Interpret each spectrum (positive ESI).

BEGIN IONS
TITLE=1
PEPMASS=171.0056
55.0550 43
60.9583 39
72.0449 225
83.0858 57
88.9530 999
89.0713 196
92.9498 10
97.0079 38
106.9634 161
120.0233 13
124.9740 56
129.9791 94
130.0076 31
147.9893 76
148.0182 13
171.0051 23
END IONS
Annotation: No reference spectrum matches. No confident formula. Retention 382 s.

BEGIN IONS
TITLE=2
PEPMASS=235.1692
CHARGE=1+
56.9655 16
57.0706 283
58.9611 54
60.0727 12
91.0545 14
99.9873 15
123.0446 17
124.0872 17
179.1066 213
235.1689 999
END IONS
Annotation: Tentatively 3,5-Ditert-butyl-4-hydroxybenzaldehyde, CC(C)(C)c1cc(C=O)cc(C(C)(C)C)c1O or a related isomer (C15H22O2, [M+H]+). (p = 0.57). Retention 381 s.
Possible structures for C15H22O2 [M+H]+ (probability): 45% 3,5-Ditert-butyl-4-hydroxybenzaldehyde, CC(C)(C)c1cc(C=O)cc(C(C)(C)C)c1O | 6% 3,5-Di-tert-butylsalicylaldehyde, CC(C)(C)c1cc(C=O)c(O)c(C(C)(C)C)c1 | 49% none of these
Peak assignments: 57.0706 = C4H9+ (loss of C11H14O2) | 91.0545 = C7H7+ (loss of C8H16O2) | 123.0446 = C7H7O2+ (loss of C8H16) | 179.1066 = C11H15O2+ (loss of C4H8) | 235.1689 = precursor

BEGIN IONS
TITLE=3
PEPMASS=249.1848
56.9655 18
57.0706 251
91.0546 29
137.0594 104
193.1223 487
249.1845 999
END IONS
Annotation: [M+H]+ of C16H24O2, probably 3',5'-Bis(tert-butyl)-4'-hydroxyacetophenone, CC(=O)c1cc(C(C)(C)C)c(O)c(C(C)(C)C)c1. (p = 0.76). Retention 386 s.
Possible structures for C16H24O2 [M+H]+ (probability): 76% 3',5'-Bis(tert-butyl)-4'-hydroxyacetophenone, CC(=O)c1cc(C(C)(C)C)c(O)c(C(C)(C)C)c1 | 3% 1-(3,5-ditert-butyl-2-hydroxyphenyl)ethanone, CC(=O)c1cc(C(C)(C)C)cc(C(C)(C)C)c1O | 3% 7-tert-butyl-2,2,8-trimethyl-3,4-dihydrochromen-6-ol, Cc1c2c(cc(O)c1C(C)(C)C)CCC(C)(C)O2 | 18% none of these
Peak assignments: 57.0706 = C4H9+ (piece *C(C)(C)C) | 91.0546 = C7H7+ (loss of C9H18O2) | 137.0594 = C8H9O2+ (loss of C8H16) | 193.1223 = C12H17O2+ (piece *c1cc(C(C)=O)cc(C(C)(C)C)c1O) | 249.1845 = precursor

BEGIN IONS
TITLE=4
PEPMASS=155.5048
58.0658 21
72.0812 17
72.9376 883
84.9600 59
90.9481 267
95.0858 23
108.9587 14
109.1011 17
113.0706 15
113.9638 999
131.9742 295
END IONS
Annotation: Likely inorganic or metal-containing ion. (p = 0.80). Retention 390 s.

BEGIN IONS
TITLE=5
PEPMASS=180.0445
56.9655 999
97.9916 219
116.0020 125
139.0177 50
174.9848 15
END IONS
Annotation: Likely calcium adduct ion: CaC6H10N3O+. (p = 0.90). Retention 389 s.

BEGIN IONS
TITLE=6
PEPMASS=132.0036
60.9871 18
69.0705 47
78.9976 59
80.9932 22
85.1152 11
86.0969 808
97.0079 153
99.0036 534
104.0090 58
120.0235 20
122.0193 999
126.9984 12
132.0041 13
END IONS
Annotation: Likely magnesium adduct ion: MgC4H5O2Na+. (p = 0.94). Retention 384 s.

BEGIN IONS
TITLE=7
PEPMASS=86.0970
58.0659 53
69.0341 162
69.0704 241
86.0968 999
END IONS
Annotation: C5H12N+; most likely C5H11N as [M+H]+. No structure assigned. (p = 0.90). Retention 382 s.
Possible structures for C5H11N [M+H]+ (probability): 41% Piperidine, C1CCNCC1 | 10% 3-methylbutan-1-imine, CC(C)CC=N | 4% 2-methylbutan-1-imine, CCC(C)C=N | 45% none of these
Peak assignments: 58.0659 = C3H8N+ (loss of C2H4) | 69.0704 = C5H9+ (loss of NH3) | 86.0968 = precursor

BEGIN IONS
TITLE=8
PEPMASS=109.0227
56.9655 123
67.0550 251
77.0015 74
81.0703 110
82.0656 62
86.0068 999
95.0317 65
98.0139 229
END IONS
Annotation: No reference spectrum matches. No confident formula. Retention 387 s.

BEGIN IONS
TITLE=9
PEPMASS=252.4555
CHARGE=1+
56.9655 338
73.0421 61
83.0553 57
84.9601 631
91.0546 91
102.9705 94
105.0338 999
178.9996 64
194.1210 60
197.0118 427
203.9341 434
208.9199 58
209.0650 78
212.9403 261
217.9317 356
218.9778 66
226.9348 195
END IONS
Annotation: Likely inorganic or metal-containing ion. This scan alone may not settle the call. (p = 0.78). Retention 392 s.

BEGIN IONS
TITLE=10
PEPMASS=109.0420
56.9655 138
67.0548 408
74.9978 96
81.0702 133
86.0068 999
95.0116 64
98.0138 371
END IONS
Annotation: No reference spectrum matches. No confident formula. Retention 390 s.

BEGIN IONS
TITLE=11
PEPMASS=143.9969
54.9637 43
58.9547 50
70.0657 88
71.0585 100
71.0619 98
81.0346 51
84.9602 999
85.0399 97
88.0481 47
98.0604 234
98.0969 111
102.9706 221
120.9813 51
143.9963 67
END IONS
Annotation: Likely inorganic or metal-containing ion. This scan alone may not settle the call. (p = 0.78). Retention 382 s.

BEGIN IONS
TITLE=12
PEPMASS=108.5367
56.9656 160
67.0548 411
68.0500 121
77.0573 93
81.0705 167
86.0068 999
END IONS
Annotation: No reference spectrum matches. No confident formula. Retention 390 s.

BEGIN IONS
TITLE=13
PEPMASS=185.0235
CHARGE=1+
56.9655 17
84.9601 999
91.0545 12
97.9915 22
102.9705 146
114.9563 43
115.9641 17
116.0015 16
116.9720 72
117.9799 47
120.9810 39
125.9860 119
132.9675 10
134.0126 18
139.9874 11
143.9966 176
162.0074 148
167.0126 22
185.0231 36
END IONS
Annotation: Likely calcium adduct ion: CaC5H9N2O3+. (p = 0.93). Retention 388 s.

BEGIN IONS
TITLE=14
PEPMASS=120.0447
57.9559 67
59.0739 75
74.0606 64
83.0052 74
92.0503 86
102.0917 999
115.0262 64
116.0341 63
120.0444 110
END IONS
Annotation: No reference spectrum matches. No confident formula. Fragments with one fitting formula: 92.0503 C6H6N+. Retention 385 s.

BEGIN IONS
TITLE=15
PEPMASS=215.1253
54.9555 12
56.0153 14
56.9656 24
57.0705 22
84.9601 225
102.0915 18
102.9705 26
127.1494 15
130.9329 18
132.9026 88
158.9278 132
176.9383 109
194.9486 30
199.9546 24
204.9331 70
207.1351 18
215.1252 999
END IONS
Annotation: Likely inorganic or metal-containing ion. (p = 0.80). Retention 383 s.

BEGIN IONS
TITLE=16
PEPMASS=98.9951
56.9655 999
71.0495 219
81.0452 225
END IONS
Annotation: Likely inorganic or metal-containing ion. This scan alone may not settle the call. (p = 0.78). Retention 388 s.

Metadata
Instrument: Q Exactive Plus
Preparation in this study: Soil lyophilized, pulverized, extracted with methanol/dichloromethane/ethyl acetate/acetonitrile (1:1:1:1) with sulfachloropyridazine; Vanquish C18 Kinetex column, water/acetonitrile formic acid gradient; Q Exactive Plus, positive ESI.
This injection: material: backyard soil; method: C18 reverse phase, positive mode, Q Exactive Plus; state: CA; setting: city: Ladera Ranch; extract: methanol/dichloromethane/ethyl acetate/acetonitrile 1:1:1:1
Study: Universtiy of Oklahoma USA soils 2019
